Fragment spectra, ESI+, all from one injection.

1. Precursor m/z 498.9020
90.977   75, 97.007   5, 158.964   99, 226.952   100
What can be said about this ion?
Probably not a sample metabolite as such: salt cluster ion, C7H3O10F6Na6+. Estimated probability 0.96. Retention time: 12.8 min. Collision energy 27.5.

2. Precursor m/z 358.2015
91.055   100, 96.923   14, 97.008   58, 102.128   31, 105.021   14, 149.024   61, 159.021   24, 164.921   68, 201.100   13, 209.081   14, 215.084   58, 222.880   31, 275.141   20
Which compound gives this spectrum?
Tentative composition C21H28NO4+. A better scan would help confirm this. Retention time: 12.8 min. Collision energy 27.5.

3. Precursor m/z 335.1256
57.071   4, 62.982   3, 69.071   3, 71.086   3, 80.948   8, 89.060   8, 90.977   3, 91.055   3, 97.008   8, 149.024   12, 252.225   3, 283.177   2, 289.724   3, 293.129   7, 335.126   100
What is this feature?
Composition C19H20NaO4+; not identified further. Another ion of the same compound would help confirm this. Retention time: 12.9 min. Collision energy 27.5.

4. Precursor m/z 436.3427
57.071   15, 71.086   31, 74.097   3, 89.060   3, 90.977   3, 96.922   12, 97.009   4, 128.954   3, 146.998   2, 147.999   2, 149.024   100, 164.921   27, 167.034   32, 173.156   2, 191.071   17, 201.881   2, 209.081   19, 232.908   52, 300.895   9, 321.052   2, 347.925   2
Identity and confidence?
Tentatively Diisononyl phthalate, CC(C)CCCCCCOC(=O)c1ccccc1C(=O)OCCCCCCC(C)C or a related isomer (C26H42O4, [M+NH4]+). Likely class: Benzene and substituted derivatives. Estimated probability 0.68. Retention time: 12.8 min. Collision energy 27.5.
Fragment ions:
- m/z 209.081 C11H13O4+
- m/z 191.071 C11H11O3+
- m/z 167.034 C8H7O4+
- m/z 149.024 C8H5O3+
- m/z 71.086 C5H11+
- m/z 57.071 C4H9+
Chance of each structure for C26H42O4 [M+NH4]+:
- Diisononyl phthalate, CC(C)CCCCCCOC(=O)c1ccccc1C(=O)OCCCCCCC(C)C: 0.27
- 3-O-pentadecyl 1-O-propyl benzene-1,3-dicarboxylate, CCCCCCCCCCCCCCCOC(=O)c1cccc(C(=O)OCCC)c1: 0.03
- Dinonyl phthalate, CCCCCCCCCOC(=O)c1ccccc1C(=O)OCCCCCCCCC: 0.03
- Octyl decyl phthalate, CCCCCCCCCCOC(=O)c1ccccc1C(=O)OCCCCCCCC: 0.03
- none of these: 0.64

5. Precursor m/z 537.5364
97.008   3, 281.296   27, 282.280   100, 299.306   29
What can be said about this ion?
Likely N-[2-(hexadecanoylamino)ethyl]hexadecanamide, CCCCCCCCCCCCCCCC(=O)NCCNC(=O)CCCCCCCCCCCCCCC or a close isomer (C34H68N2O2, [M+H]+). Likely class: Fatty Acyls. Estimated probability 0.73. Retention time: 12.8 min. Collision energy 27.5.
Fragment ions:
- m/z 299.306 C18H39N2O+
- m/z 282.280 C18H36NO+
- m/z 281.296 C18H37N2+
Chance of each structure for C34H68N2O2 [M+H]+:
- N-[2-(hexadecanoylamino)ethyl]hexadecanamide, CCCCCCCCCCCCCCCC(=O)NCCNC(=O)CCCCCCCCCCCCCCC: 0.73
- 2-hexyl-N-[2-(2-hexyldecanoylamino)ethyl]decanamide, CCCCCCCCC(CCCCCC)C(=O)NCCNC(=O)C(CCCCCC)CCCCCCCC: 0.04
- none of these: 0.23

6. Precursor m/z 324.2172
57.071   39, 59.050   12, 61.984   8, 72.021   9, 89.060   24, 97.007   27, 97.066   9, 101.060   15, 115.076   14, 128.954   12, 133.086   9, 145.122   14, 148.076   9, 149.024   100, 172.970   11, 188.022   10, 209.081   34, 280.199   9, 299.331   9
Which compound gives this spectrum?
Likely formula C18H26O4 ([M+NH4]+, ion C18H30NO4+). Likely class: Benzene and substituted derivatives. Estimated probability 0.71. Retention time: 12.8 min. Collision energy 27.5.
Fragment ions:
- m/z 209.081 C11H13O4+
- m/z 149.024 C8H5O3+
- m/z 145.122 C8H17O2+
- m/z 115.076 C6H11O2+
- m/z 101.060 C5H9O2+
- m/z 97.066 C6H9O+
- m/z 59.050 C3H7O+
- m/z 57.071 C4H9+
Chance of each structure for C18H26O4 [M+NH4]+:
- 2-O-heptyl 1-O-propyl benzene-1,2-dicarboxylate, CCCCCCCOC(=O)c1ccccc1C(=O)OCCC: 0.16
- CCCOC(=O)c1ccccc1C(=O)OC(C(C)C)C(C)C: 0.06
- 4-O-heptyl 1-O-propyl benzene-1,4-dicarboxylate, CCCCCCCOC(=O)c1ccc(C(=O)OCCC)cc1: 0.05
- 3-O-heptyl 1-O-propyl benzene-1,3-dicarboxylate, CCCCCCCOC(=O)c1cccc(C(=O)OCCC)c1: 0.03
- none of these: 0.70

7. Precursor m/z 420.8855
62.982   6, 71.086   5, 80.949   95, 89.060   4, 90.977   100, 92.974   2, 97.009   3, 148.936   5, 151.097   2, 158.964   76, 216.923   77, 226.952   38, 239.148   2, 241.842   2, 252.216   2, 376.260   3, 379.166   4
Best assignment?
Likely inorganic or metal-containing ion. Estimated probability 0.80. Retention time: 12.8 min. Collision energy 27.5.

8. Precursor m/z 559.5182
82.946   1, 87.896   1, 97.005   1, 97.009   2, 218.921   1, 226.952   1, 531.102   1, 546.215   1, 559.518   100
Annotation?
Composition C34H68N2NaO2+; not identified further. Another ion of the same compound would help confirm this. Retention time: 12.9 min. Collision energy 27.5.

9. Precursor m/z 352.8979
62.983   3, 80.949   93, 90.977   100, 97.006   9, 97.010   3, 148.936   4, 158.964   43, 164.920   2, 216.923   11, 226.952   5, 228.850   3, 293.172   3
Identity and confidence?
Likely inorganic or metal-containing ion. Estimated probability 0.80. Retention time: 12.8 min. Collision energy 27.5.

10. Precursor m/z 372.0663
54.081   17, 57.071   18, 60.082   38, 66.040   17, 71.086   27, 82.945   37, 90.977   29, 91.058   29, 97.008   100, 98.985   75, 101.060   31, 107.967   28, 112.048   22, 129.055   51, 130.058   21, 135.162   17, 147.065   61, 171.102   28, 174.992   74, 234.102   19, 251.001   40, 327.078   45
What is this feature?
By mass alone: 171.102 C9H15O3+, 147.065 C6H11O4+, 129.055 C6H9O3+, 101.060 C5H9O2+, 71.086 C5H11+. No confident formula. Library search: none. The spectrum may be mixed. Retention time: 12.8 min. Collision energy 27.5.

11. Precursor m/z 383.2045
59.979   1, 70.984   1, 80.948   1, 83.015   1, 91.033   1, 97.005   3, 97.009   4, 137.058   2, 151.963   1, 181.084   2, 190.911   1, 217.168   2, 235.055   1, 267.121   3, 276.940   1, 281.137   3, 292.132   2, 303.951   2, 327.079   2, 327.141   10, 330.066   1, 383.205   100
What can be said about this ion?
Tentative composition C18H32NaO7+. Retention time: 12.8 min. Collision energy 27.5.

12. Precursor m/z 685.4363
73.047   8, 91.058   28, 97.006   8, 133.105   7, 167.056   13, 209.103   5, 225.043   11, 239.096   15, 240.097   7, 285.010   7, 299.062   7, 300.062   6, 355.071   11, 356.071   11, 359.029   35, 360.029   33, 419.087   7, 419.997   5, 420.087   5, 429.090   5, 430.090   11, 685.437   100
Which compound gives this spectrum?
Composition C42H63NaO4P+; not identified further. Another ion of the same compound would help confirm this. The spectrum may be mixed. Retention time: 12.8 min. Collision energy 27.5.

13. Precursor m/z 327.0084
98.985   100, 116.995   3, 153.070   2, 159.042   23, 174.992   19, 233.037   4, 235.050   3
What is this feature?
Tentative composition C9H19Cl3O4P+. Retention time: 12.8 min. Collision energy 27.5.

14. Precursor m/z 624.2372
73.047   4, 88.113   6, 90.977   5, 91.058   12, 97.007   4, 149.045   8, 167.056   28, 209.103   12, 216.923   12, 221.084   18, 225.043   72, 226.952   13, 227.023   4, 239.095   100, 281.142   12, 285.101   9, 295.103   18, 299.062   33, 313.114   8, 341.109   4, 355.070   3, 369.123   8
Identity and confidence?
Likely siloxane background ion. Estimated probability 0.95. Retention time: 12.9 min. Collision energy 27.5.

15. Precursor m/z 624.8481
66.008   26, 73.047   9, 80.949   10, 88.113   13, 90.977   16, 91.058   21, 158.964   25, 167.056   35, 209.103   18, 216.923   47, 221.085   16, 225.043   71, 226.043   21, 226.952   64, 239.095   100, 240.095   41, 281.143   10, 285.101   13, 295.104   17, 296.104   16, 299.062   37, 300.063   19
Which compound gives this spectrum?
Likely inorganic or metal-containing ion. Estimated probability 0.80. The spectrum may be mixed. Retention time: 12.8 min. Collision energy 27.5.

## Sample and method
Source: Homo sapiens
MS platform: Thermo Q Exactive Orbitrap
Material: Adipocyte spheroids
Extract: ACN phase
Time: day 0
Strain: TERT-hWA
Treatment: adipogenic differentiation cocktail
Method: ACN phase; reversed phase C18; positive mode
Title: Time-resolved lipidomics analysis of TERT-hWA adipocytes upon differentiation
